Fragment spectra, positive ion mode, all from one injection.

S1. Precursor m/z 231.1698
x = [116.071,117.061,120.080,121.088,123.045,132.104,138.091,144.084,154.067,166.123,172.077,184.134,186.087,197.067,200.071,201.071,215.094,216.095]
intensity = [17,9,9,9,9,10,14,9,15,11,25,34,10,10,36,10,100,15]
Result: Best ion formula, uncertain: C11H23N2O3+. This scan alone may not settle the call. Much of the strong signal is not assigned to this ion. Retention time: 50 s.

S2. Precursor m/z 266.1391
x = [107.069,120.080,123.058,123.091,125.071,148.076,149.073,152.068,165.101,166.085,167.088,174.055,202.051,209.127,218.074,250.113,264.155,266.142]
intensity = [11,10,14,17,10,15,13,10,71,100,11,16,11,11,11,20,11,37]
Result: Best ion formula, uncertain: C14H20NO4+. Retention time: 51 s.

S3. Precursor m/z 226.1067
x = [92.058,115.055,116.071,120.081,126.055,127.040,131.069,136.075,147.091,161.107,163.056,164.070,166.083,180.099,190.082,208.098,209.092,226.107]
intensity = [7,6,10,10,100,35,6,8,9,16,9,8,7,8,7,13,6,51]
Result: C11H16NO4+; most likely C11H15NO4 as [M+H]+. No structure assigned. Retention time: 52 s.
Assigned peaks: 226.107 C11H16NO4+ precursor; 164.070 C9H10NO2+ (loss of C2H6O2); 136.075 C8H10NO+ (loss of C3H6O3); 131.069 C6H11O3+ (loss of C5H5NO); 127.040 C6H7O3+ (loss of C5H9NO); 126.055 C6H8NO2+; 120.081 C8H10N+; 116.071 C5H10NO2+

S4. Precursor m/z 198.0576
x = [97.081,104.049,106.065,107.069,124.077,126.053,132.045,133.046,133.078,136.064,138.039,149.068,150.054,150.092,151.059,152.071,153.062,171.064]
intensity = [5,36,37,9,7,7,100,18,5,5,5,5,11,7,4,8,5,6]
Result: C9H12NO2S+; most likely C9H11NO2S as [M+H]+. No structure assigned. Retention time: 54 s.
Structure candidates for C9H11NO2S [M+H]+, most likely first: 2-amino-6-(methylsulfanylmethyl)benzoic acid, CSCc1cccc(N)c1C(=O)O (14%); something else (86%)
Assigned peaks: 152.071 C8H10NO2+ (loss of CH2S); 150.092 C9H12NO+ (loss of OS); 150.054 C8H8NO2+ (loss of CH4S); 132.045 C8H6NO+ (loss of CH6OS); 126.053 C6H8NO2+ (loss of C3H4S); 106.065 C7H8N+ (loss of C2H4O2S); 104.049 C7H6N+ (loss of C2H6O2S)

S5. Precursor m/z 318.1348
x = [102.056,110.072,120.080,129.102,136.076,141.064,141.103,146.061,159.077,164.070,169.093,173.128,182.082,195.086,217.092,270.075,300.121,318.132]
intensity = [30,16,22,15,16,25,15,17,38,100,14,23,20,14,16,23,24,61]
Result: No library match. No confident formula. Fragments with one fitting formula: 120.080 C8H10N+. Often a marker: 120.080 (phenylalanine immonium); isomers are possible. Retention time: 58 s.

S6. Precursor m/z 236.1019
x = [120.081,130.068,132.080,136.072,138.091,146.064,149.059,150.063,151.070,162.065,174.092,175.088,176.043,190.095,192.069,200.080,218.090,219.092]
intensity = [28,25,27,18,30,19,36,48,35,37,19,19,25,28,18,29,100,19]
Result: Ion formula C11H14N3O3+; adduct and structure open. This scan alone may not settle the call. Retention time: 61 s.

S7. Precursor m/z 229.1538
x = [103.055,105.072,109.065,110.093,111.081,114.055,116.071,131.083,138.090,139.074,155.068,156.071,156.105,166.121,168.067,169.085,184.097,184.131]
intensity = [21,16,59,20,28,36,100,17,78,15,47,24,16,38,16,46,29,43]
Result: Best ion formula, uncertain: C11H21N2O3+. This scan alone may not settle the call. Retention time: 61 s.
Assigned peaks: 184.131 C10H18NO2+ (loss of CH3NO); 184.097 C9H14NO3+ (loss of C2H7N); 169.085 C9H13O3+ (loss of C2H8N2); 166.121 C10H16NO+ (loss of CH5NO2); 155.068 C8H11O3+ (loss of C3H10N2); 139.074 C8H11O2+ (loss of C3H10N2O); 138.090 C8H12NO+ (loss of C3H9NO2); 116.071 C5H10NO2+; 114.055 C5H8NO2+; 111.081 C7H11O+; 109.065 C7H9O+

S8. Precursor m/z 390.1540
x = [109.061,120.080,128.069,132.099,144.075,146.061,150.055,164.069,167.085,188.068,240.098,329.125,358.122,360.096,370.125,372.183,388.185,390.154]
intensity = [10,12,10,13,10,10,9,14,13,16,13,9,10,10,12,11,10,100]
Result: Best ion formula, uncertain: C20H24NO7+. Retention time: 66 s.

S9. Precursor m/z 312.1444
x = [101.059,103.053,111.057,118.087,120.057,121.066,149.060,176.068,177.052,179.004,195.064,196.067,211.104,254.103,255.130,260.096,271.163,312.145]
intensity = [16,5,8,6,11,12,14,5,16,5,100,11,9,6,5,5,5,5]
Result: Best ion formula, uncertain: C15H22NO6+. Retention time: 78 s.
Assigned peaks: 312.145 C15H22NO6+ precursor; 254.103 C12H16NO5+ (loss of C3H6O); 195.064 C10H11O4+; 149.060 C9H9O2+; 118.087 C5H12NO2+; 103.053 C8H7+; 101.059 C5H9O2+

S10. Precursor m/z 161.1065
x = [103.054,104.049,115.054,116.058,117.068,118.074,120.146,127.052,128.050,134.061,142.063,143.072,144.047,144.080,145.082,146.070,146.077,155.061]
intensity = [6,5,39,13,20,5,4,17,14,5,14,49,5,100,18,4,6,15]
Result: Likely Tryptamine, NCCc1c[nH]c2ccccc12 (C10H12N2, [M+H]+). Retention time: 83 s.
Structure candidates for C10H12N2 [M+H]+, most likely first: Tryptamine, NCCc1c[nH]c2ccccc12 (81%); something else (19%)
Assigned peaks: 144.080 C10H10N+ (loss of NH3); 115.054 C9H7+ (loss of CH6N2); 104.049 C7H6N+ (loss of C3H7N); 103.054 C8H7+ (loss of C2H6N2)

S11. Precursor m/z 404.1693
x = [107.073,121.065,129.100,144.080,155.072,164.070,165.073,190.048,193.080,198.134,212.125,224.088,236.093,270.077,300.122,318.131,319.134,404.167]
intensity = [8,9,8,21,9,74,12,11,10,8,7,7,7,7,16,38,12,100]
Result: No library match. No confident formula. Fragments with one fitting formula: 144.080 C10H10N+, 121.065 C8H9O+. Retention time: 84 s.

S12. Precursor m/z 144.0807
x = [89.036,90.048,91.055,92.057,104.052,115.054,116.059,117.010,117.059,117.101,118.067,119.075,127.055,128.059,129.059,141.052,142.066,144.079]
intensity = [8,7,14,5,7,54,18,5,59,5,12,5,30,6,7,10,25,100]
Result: Ion formula C10H10N+; adduct and structure open. This scan alone may not settle the call. Retention time: 87 s.

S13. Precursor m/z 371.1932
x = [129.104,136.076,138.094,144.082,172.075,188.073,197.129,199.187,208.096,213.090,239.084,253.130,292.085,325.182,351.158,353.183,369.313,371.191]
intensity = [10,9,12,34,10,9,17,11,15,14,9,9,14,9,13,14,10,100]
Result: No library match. No confident formula. Precursor loses H2O to 353.183. Fragments with one fitting formula: 136.076 C8H10NO+. Often a marker: 136.076 (tyrosine immonium); isomers are possible. Retention time: 88 s.

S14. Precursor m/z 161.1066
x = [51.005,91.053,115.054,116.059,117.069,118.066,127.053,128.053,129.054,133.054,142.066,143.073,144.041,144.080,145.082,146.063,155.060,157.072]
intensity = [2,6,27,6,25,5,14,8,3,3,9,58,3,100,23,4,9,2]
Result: Likely Tryptamine, NCCc1c[nH]c2ccccc12 (C10H12N2, [M+H]+). Retention time: 89 s.
Structure candidates for C10H12N2 [M+H]+, most likely first: Tryptamine, NCCc1c[nH]c2ccccc12 (83%); something else (17%)
Assigned peaks: 144.080 C10H10N+ (loss of NH3); 118.066 C8H8N+ (loss of C2H5N); 117.069 C9H9+ (loss of CH4N2); 115.054 C9H7+ (loss of CH6N2); 91.053 C7H7+ (loss of C3H6N2)

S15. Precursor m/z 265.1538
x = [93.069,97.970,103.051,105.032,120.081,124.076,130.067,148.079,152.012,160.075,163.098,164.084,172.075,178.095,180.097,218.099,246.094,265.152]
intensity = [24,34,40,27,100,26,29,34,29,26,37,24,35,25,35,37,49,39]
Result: C14H21N2O3+; most likely C14H20N2O3 as [M+H]+. No structure assigned. Retention time: 91 s.

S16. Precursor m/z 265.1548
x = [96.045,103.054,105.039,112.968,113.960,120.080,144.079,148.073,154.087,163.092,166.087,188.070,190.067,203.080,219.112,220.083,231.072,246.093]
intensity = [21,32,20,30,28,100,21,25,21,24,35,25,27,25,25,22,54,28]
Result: Ion formula C14H21N2O3+; adduct and structure open. This scan alone may not settle the call. Much of the strong signal is not assigned to this ion. Retention time: 95 s.

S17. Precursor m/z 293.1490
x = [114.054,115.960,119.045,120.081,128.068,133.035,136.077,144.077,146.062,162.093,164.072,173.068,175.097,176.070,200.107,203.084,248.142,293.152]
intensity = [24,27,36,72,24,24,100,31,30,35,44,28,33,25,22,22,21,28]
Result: Ion formula C15H21N2O4+; adduct and structure open. This scan alone may not settle the call. Retention time: 105 s.

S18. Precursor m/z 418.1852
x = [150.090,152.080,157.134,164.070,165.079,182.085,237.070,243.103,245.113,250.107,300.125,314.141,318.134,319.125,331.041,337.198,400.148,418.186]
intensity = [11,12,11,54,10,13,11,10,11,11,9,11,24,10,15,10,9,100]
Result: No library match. No confident formula. Fragments with one fitting formula: 157.134 C8H17N2O+. Retention time: 109 s.

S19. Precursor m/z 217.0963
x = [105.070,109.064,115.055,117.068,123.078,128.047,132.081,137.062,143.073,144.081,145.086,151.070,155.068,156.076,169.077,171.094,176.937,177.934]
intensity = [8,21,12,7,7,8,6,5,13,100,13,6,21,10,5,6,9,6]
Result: C12H13N2O2+; most likely C12H12N2O2 as [M+H]+. No structure assigned. Retention time: 111 s.
Assigned peaks: 169.077 C11H9N2+ (loss of CH4O2); 144.081 C10H10N+ (loss of C2H3NO2); 132.081 C9H10N+ (loss of C3H3NO2); 117.068 C9H9+; 115.055 C9H7+; 109.064 C7H9O+; 105.070 C8H9+

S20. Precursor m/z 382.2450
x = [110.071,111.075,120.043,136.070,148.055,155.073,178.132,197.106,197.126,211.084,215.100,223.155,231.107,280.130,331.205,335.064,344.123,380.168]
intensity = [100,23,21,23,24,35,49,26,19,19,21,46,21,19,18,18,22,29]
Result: Best ion formula, uncertain: C18H32N5O4+. This scan alone may not settle the call. Retention time: 113 s.
Structure candidates for C18H31N5O4 [M+H]+, most likely first: CC(C)CC(NC(=O)C(CC(C)C)NC(=O)C(N)Cc1cnc[nH]1)C(=O)O (15%); CC(C)CC(N)C(=O)NC(Cc1cnc[nH]1)C(=O)NC(CC(C)C)C(=O)O (8%); CCC(C)C(NC(=O)C(NC(=O)C(N)Cc1cnc[nH]1)C(C)CC)C(=O)O (6%); CCC(C)C(NC(=O)C(N)Cc1cnc[nH]1)C(=O)NC(CC(C)C)C(=O)O (5%); CCC(C)C(NC(=O)C(Cc1cnc[nH]1)NC(=O)C(N)CC(C)C)C(=O)O (3%); something else (63%)
Assigned peaks: 280.130 C13H18N3O4+; 231.107 C8H15N4O4+; 223.155 C11H19N4O+; 197.106 C13H13N2+; 178.132 C10H16N3+; 110.071 C5H8N3+

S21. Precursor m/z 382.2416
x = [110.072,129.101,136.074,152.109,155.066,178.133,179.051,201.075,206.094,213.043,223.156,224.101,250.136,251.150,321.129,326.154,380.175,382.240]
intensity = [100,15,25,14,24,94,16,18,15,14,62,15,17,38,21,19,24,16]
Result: Best ion formula, uncertain: C18H32N5O4+. This scan alone may not settle the call. Retention time: 116 s.
Structure candidates for C18H31N5O4 [M+H]+, most likely first: CCC(C)C(NC(=O)C(NC(=O)C(N)Cc1cnc[nH]1)C(C)CC)C(=O)O (8%); CC(C)CC(NC(=O)C(CC(C)C)NC(=O)C(N)Cc1cnc[nH]1)C(=O)O (7%); CC(C)CC(N)C(=O)NC(Cc1cnc[nH]1)C(=O)NC(CC(C)C)C(=O)O (6%); CCC(C)C(NC(=O)C(N)Cc1cnc[nH]1)C(=O)NC(CC(C)C)C(=O)O (6%); CCC(C)C(NC(=O)C(Cc1cnc[nH]1)NC(=O)C(N)CC(C)C)C(=O)O (5%); something else (68%)
Assigned peaks: 382.240 C18H32N5O4+ precursor; 224.101 C10H14N3O3+; 206.094 C15H12N+; 201.075 C10H9N4O+; 178.133 C10H16N3+; 129.101 C6H13N2O+

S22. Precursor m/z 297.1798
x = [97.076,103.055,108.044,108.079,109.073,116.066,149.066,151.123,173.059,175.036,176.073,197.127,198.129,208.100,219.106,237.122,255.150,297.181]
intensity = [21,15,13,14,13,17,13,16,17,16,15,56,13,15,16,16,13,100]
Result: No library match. No confident formula. Precursor loses C6H10O4 to 151.123. Fragments with one fitting formula: 151.123 C9H15N2+, 103.055 C8H7+, 97.076 C5H9N2+. Retention time: 123 s.

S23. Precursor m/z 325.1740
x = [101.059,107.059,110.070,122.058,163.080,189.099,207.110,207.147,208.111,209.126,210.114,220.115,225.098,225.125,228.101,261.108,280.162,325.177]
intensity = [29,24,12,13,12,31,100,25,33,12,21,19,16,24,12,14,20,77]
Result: Best ion formula, uncertain: C16H25N2O5+. This scan alone may not settle the call. Retention time: 127 s.
Assigned peaks: 325.177 C16H25N2O5+ precursor; 228.101 C14H14NO2+ (loss of C2H11NO3); 209.126 C11H17N2O2+; 208.111 C15H14N+; 207.147 C12H19N2O+; 207.110 C11H15N2O2+; 107.059 C6H7N2+; 101.059 C5H9O2+

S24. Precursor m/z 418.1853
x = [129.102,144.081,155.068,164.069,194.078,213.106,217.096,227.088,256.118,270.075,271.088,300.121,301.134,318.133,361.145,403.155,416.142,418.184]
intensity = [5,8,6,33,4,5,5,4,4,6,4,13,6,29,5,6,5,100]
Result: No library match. No confident formula. Fragments with one fitting formula: 144.081 C10H10N+. Retention time: 129 s.

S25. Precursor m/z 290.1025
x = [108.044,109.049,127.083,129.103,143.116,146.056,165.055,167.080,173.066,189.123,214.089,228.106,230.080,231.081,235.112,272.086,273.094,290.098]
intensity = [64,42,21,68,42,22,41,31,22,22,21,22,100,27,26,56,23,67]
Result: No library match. No confident formula. Precursor loses C2H4O2 to 230.080. Fragments with one fitting formula: 129.103 C6H13N2O+. Retention time: 131 s.

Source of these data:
Listed for the study as a whole: Homo sapiens, Rattus norvegicus
MS platform: maXis
Preparation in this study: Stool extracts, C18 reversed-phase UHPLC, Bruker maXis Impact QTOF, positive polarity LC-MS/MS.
Material: stool
Method: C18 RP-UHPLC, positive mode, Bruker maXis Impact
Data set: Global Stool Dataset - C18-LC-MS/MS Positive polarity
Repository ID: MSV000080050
